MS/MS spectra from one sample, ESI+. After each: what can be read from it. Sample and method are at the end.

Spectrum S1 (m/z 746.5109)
80.9503 7
115.0649 8
120.9687 11 C2H2O4P+
184.0739 45
185.0795 6
200.1232 7
203.1831 6
247.2254 8 C14H31O3+
261.2562 7 C19H33+
315.2536 6 C18H35O4+
353.9152 8
354.2829 7
357.1320 7
361.2772 100
362.2803 9
377.1957 7
385.2749 10
387.2870 14 C25H39O3+
390.2776 52
391.2588 8
395.9686 7
411.0101 6
440.6949 11
601.5244 12
603.5364 15 C39H71O4+ loss of C4H2NO3P
606.5467 6
607.3867 7
607.5728 7
609.5177 27
610.5267 10
704.4794 8
709.3804 34
739.9379 8
742.4063 9
744.5865 34
746.5094 50 C43H73NO7P+ precursor
Assignment: Tentative composition C43H73NO7P+. (p = 0.57). tR 5.9 min.

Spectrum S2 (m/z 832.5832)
86.0977 12 C5H12N+
121.1021 9 C9H13+
146.9845 19 C4H4O4P+
184.0753 100 C12H10NO+
264.2590 8
292.7206 9
308.0034 9
384.6960 7
413.2118 7
426.8488 10
463.2451 10 C22H40O8P+
465.2014 8 C24H34O7P+
476.2370 11 C22H39NO8P+
494.7371 8
506.1642 10
506.3492 10
548.3146 15
558.1080 9
560.2695 7
575.5083 8
627.5460 12
628.5504 8
642.8401 10
649.5102 32
650.5158 36
658.1165 7
669.8973 9
701.7409 10
735.0217 8
754.5814 10 C47H81NO4P+ loss of CH2O4
773.5115 25 C45H74O8P+ loss of C3H9N
774.5257 13
829.0745 8
829.5127 12
830.5783 10
832.5776 98 C48H83NO8P+ precursor
Assignment: Likely formula C48H84NO9P ([M+H-H2O]+, ion C48H83NO8P+). (p = 0.74). tR 5.2 min.

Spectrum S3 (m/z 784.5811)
146.9826 13 C4H4O4P+
156.9930 13
184.0758 100 C12H10NO+
185.0799 7
208.9285 6
208.9541 5
352.1166 5
354.2806 7 C24H36NO+
387.7367 7
388.7702 6
391.7743 5
400.9730 6
407.2447 9
439.0623 6
487.2437 6 C24H40O8P+
563.5758 7 C38H75O2+
585.5627 5 C40H73O2+ loss of C4H10NO6P
599.4636 6 C31H68O8P+ loss of C13H15N
599.5115 5
614.4888 7 C35H69NO5P+ loss of C9H14O3
622.0347 6
623.3578 8
628.7087 5
668.8544 7
702.1575 5
721.4816 8
722.9536 7
730.6605 7
743.6089 6
779.8782 5
780.4627 7
780.5663 7
781.3796 5
781.4680 5
782.5702 20
784.5873 68 C44H83NO8P+ precursor
Assignment: Likely the lipid PC 36:3 (C44H82NO8P, [M+H]+). (p = 0.74). tR 5.1 min.

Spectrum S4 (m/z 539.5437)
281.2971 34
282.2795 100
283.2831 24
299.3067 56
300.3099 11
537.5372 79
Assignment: Tentatively N-[2-(hexadecanoylamino)ethyl]hexadecanamide, CCCCCCCCCCCCCCCC(=O)NCCNC(=O)CCCCCCCCCCCCCCC or a related isomer (C34H68N2O2, [M+H]+). The selected precursor is its M+2 isotope peak. (p = 0.50). tR 6.2 min.

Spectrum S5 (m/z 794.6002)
86.0981 8
134.0342 7
146.9821 12 C4H4O4P+
167.9768 10
180.0710 6
184.0751 100 C12H10NO+
198.8678 6
263.1337 8
288.9505 11
297.9459 6
317.1172 6
340.8893 7
347.0624 8
352.8509 8
372.7394 8
418.0386 6
497.3708 6 C29H54O4P+
522.9185 8
538.5179 6 C34H68NO3+
544.1871 7
552.0869 6
560.5131 6 C33H71NO3P+
624.7552 6
650.5464 7
651.5411 33 C40H76O4P+ loss of C6H9NO3
655.4794 5
670.1171 6
696.8168 5
737.4191 8
747.4955 5
753.4486 5
755.7619 7
782.5818 15
790.4563 6
792.5905 17
794.6090 32 C46H85NO7P+ precursor
Assignment: Tentatively the lipid PC O-38:5 (C46H84NO7P, [M+H]+). This scan alone may not settle the call. (p = 0.63). tR 6.0 min.

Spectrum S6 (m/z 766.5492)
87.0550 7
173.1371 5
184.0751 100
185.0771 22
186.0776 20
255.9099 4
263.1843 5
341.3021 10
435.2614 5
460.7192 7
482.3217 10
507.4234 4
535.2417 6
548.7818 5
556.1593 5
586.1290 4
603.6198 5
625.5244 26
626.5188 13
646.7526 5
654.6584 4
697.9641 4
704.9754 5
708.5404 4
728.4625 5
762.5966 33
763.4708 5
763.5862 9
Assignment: Neutral losses: C2H8NO4P to 625.5244. Low-mass fragments fit 87.0550 C3H7N2O+. tR 5.8 min.

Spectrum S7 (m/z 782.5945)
125.0011 5
146.9817 25 C2H5NaO4P+
184.0745 100 C12H10NO+
185.0763 16
186.0736 7
253.2892 7 C18H37+
262.2514 5
403.7287 4
405.9286 5
409.2243 5
455.2268 6
505.9192 4
577.5248 6 C34H74O4P+
597.5635 6 C41H73O2+ loss of C2H13NNaO5P
599.4933 20
620.0228 5
698.6080 4
699.0447 4
723.4993 31
769.1243 5
779.5492 4
779.6470 6
780.5445 11
780.8658 5
Assignment: Tentative composition C43H86NNaO7P+. Another ion of the same compound would help confirm this. (p = 0.60). tR 5.4 min.

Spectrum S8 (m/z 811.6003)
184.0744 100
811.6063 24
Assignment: Tentatively the lipid PC 38:4 (C46H84NO8P, [M+H]+). The selected precursor is its M+1 isotope peak. (p = 0.64). tR 4.8 min.

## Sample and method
Sample origin: Homo sapiens
Instrument: maXis
Title: DrugMetabolism
Keywords: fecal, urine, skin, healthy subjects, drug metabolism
